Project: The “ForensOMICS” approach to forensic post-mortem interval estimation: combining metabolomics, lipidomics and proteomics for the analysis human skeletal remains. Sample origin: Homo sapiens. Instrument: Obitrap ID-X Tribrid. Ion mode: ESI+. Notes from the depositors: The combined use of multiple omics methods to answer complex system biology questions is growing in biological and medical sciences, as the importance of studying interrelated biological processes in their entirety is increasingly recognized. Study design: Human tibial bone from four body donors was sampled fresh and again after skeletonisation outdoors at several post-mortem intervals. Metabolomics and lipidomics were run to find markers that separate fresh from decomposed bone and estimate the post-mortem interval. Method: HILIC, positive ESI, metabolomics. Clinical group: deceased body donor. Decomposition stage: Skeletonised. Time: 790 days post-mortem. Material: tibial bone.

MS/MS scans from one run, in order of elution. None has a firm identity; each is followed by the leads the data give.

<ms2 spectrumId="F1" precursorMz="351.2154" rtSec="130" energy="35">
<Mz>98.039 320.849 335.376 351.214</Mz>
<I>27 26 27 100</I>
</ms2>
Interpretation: Tentative composition C20H31O5+.

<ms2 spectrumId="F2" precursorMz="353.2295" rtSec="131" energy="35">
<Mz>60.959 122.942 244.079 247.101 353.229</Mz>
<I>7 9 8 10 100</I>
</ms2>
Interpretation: Tentative composition C18H34NaO5+. A better scan would help confirm this.

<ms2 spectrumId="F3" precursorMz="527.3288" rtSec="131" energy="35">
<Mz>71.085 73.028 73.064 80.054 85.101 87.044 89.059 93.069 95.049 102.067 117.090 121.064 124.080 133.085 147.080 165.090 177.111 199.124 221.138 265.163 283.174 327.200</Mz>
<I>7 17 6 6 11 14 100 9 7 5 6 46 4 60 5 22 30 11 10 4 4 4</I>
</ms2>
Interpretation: Reads as multiply charged ion. Another ion of the same compound would help confirm this. The spectrum may be mixed.

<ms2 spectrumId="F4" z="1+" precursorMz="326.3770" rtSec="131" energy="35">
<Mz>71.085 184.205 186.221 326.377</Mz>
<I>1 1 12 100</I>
<label>"C5H11+" "C12H26N+" "C12H28N+" "precursor"</label>
</ms2>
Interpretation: [M]+ of C22H48N; probably Didecyl-dimethylammonium, CCCCCCCCCC[N+](C)(C)CCCCCCCCCC or a near isomer. Likely class: Organonitrogen compounds.
Chance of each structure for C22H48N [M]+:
Didecyl-dimethylammonium, CCCCCCCCCC[N+](C)(C)CCCCCCCCCC (76%)
other (24%)

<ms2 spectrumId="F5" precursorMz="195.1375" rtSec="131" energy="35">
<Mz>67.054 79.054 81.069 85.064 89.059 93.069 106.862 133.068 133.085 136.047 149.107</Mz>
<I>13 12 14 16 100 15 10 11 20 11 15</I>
<label>"C5H7+" "C6H7+" "C6H9+" "C5H9O+" "" "C7H9+" "" "" "" "" ""</label>
</ms2>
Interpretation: C12H19O2+; most likely C12H18O2 as [M+H]+. No structure assigned. The spectrum may be mixed.

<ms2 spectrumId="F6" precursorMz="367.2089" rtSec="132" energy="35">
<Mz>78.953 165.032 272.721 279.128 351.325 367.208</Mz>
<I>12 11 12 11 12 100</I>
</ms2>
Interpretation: Tentative composition C20H31O6+. A better scan would help confirm this.

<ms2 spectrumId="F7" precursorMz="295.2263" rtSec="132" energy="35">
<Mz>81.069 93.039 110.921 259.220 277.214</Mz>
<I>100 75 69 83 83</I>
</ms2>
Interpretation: Tentative composition C18H31O3+. The spectrum may be mixed.

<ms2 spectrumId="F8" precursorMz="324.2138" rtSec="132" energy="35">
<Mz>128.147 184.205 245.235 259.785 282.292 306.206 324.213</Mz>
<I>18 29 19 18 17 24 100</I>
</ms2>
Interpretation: Tentative composition C16H31NNaO4+. A better scan would help confirm this. The spectrum may be mixed.
